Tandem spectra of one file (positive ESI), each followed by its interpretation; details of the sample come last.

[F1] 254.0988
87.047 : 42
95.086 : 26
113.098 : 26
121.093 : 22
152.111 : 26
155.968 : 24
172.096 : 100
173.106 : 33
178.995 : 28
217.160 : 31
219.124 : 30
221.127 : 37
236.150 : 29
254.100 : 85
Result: Small ions: 113.098 C7H13O+, 95.086 C7H11+. Retention 6.5 min.

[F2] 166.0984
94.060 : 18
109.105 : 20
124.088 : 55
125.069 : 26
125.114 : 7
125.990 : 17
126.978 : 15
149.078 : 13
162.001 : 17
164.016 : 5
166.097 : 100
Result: The ion is C8H12N3O+. This scan alone may not settle the call. Retention 7.0 min.

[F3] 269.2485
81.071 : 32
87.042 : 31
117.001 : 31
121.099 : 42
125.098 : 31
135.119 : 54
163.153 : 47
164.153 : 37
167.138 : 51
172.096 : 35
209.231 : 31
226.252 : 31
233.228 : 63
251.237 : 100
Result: The ion is C17H33O2+. Some main peaks are unassigned, so the spectrum may be mixed. Retention 7.6 min.

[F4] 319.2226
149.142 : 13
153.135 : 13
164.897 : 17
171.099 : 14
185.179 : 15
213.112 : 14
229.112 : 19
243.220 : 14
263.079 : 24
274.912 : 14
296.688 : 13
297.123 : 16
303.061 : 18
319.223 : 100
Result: Ion formula probably C18H32NaO3+. Another ion of the same compound would help confirm this. Some main peaks are unassigned, so the spectrum may be mixed. Retention 6.5 min.

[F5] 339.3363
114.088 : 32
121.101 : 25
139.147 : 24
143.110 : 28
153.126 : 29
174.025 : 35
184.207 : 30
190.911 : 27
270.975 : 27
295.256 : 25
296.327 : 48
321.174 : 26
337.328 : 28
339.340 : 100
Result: Small ions: 139.147 C10H19+. Retention 9.0 min.

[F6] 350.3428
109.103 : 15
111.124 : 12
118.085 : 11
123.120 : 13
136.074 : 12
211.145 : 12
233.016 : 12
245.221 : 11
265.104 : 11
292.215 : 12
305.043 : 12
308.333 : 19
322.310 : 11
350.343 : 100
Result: Ion formula probably C23H44NO+. Retention 8.1 min.

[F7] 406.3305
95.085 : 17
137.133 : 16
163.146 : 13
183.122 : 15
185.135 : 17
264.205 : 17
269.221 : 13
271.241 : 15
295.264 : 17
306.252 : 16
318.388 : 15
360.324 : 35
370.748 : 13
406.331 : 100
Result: Ion formula probably C25H44NO3+. This scan alone may not settle the call. Retention 8.5 min.

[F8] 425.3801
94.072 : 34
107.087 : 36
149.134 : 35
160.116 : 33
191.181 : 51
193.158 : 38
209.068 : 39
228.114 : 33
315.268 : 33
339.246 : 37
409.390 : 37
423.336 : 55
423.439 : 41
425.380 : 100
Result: Ion formula probably C30H49O+. Some main peaks are unassigned, so the spectrum may be mixed. Retention 8.4 min.

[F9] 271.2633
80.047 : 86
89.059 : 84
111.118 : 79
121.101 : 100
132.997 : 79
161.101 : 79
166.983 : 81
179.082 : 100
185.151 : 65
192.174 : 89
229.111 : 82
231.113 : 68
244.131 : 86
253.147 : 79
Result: Small ions: 111.118 C8H15+, 89.059 C4H9O2+. Retention 8.1 min.

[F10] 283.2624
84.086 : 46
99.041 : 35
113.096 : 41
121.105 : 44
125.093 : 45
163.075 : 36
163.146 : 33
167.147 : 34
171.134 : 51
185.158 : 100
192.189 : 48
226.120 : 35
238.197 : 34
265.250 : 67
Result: The ion is C18H35O2+. This scan alone may not settle the call. Some main peaks are unassigned, so the spectrum may be mixed. Retention 6.7 min.

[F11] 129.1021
87.056 : 9 C3H7N2O+ (C3H6 lost)
95.098 : 7
129.103 : 100 C6H13N2O+ (precursor)
Result: Ion C6H13N2O+, likely [M+H]+ of C6H12N2O; structure open. This scan alone may not settle the call. (p = 0.79). Retention 8.8 min.

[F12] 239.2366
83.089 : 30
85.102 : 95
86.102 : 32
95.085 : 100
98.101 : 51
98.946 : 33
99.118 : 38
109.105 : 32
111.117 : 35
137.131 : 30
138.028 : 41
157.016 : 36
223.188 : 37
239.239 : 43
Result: Ion formula probably C16H31O+. Some main peaks are unassigned, so the spectrum may be mixed. Retention 7.8 min.

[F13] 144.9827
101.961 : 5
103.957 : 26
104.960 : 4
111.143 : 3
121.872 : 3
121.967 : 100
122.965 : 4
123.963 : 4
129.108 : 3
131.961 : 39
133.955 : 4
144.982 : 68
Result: Reads as inorganic or metal-containing ion. This scan alone may not settle the call. (p = 0.74). Retention 9.7 min.

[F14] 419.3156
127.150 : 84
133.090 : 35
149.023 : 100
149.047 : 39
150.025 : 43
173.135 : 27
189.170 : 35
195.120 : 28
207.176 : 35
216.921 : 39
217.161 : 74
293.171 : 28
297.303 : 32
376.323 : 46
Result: Ion formula probably C26H43O4+. Some main peaks are unassigned, so the spectrum may be mixed. Retention 8.9 min.

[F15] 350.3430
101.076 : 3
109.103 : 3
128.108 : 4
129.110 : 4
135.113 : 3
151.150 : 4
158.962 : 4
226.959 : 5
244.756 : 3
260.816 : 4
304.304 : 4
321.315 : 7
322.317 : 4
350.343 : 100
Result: Ion formula probably C23H44NO+. Another ion of the same compound would help confirm this. Retention 9.7 min.

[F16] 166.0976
82.944 : 13
104.938 : 1
122.963 : 7
124.088 : 87 C6H10N3+ (C2H2O lost)
125.070 : 15
125.089 : 12
126.051 : 6
126.074 : 13
147.929 : 9
166.097 : 100 C8H12N3O+ (precursor)
Result: Ion C8H12N3O+, likely [M+H]+ of C8H11N3O; structure open. This scan alone may not settle the call. (p = 0.83). Retention 7.6 min.

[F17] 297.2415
121.098 : 14
135.115 : 17
153.128 : 12 C10H17O+ (C8H16O2 lost)
163.115 : 10
169.121 : 10
169.154 : 10
183.136 : 44
184.138 : 14
251.236 : 27 C17H31O+ (CH2O2 lost)
252.238 : 9
261.219 : 11
279.232 : 100 C18H31O2+ (H2O lost)
280.236 : 11
297.244 : 19 C18H33O3+ (precursor)
Result: Ion C18H33O3+, likely [M+H]+ of C18H32O3; structure open. (p = 0.80). Retention 6.6 min.

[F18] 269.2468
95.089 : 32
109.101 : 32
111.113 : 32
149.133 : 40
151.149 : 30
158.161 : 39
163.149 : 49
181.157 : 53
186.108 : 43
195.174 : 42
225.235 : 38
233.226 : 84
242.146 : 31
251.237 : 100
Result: Neutral losses: H2O to 251.237, 2 H2O to 233.226. Small ions: 151.149 C11H19+. Retention 7.7 min.

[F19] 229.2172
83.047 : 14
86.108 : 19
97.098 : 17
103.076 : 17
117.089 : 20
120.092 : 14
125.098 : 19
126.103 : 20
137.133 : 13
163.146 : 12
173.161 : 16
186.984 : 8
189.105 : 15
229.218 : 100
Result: Ion formula probably C14H29O2+. This scan alone may not settle the call. Retention 7.2 min.

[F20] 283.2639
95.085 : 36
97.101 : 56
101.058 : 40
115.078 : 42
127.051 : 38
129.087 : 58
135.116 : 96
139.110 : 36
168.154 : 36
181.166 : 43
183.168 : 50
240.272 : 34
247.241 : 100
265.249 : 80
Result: Neutral losses: 2 H2O to 247.241. Small ions: 97.101 C7H13+. Retention 6.7 min.

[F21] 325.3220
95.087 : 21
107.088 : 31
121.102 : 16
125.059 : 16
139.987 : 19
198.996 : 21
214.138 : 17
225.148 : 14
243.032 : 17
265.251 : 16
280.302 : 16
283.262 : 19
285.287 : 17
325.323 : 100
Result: Neutral losses: CH3NO to 280.302. Small ions: 121.102 C9H13+, 95.087 C7H11+. Retention 8.0 min.

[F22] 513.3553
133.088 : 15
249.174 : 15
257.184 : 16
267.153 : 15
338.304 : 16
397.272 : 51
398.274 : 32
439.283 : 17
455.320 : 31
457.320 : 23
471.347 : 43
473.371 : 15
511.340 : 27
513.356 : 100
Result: Neutral losses: C2H2O to 471.347. Retention 7.6 min.

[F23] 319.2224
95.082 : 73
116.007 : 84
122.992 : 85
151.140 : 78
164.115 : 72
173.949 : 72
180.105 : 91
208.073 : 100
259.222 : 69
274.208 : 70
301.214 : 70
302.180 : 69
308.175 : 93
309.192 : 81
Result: Neutral losses: H2O to 301.214. Retention 6.2 min.

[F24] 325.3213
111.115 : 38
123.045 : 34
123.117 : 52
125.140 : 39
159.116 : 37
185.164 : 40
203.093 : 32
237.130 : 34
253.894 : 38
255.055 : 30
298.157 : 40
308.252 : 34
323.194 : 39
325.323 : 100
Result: Small ions: 123.117 C9H15+. Retention 8.1 min.

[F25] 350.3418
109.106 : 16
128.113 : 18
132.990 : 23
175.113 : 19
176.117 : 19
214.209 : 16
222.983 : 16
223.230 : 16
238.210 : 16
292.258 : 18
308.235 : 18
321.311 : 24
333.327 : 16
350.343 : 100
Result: Unknown. Retention 8.6 min.

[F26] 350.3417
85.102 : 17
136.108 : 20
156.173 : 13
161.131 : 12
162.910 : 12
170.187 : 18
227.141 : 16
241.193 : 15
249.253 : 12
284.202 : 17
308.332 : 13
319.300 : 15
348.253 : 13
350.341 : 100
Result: Neutral losses: CH5N to 319.300, C2H2O to 308.332. Small ions: 85.102 C6H13+. Retention 8.5 min.

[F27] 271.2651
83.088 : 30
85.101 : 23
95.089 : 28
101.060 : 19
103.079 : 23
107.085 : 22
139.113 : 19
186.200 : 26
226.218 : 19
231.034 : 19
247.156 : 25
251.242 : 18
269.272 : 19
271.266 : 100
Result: Ion formula probably C17H35O2+. This scan alone may not settle the call. Some main peaks are unassigned, so the spectrum may be mixed. Retention 8.0 min.

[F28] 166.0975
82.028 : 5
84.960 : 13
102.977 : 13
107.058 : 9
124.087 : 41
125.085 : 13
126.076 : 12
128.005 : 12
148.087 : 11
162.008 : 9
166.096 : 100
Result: Neutral losses: H2O to 148.087, C2H2O to 124.087. Retention 7.0 min.

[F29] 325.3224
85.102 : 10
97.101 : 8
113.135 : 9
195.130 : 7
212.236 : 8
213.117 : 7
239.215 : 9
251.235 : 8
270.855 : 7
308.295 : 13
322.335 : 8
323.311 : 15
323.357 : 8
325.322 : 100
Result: Neutral losses: NH3 to 308.295. Small ions: 97.101 C7H13+, 85.102 C6H13+. Retention 9.9 min.

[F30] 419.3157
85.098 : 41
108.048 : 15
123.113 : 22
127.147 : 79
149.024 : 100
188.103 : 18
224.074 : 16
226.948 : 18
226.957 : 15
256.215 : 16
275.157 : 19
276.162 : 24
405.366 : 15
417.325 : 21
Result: Ion formula probably C26H43O4+. Some main peaks are unassigned, so the spectrum may be mixed. Retention 9.0 min.

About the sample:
Source: Homo sapiens
Instrument: maXis
Preparation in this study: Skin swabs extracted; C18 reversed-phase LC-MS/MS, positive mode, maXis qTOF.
Material: skin swab
Method: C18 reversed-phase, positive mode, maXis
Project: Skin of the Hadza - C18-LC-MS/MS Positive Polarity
Keywords: food, honey, plants, environment
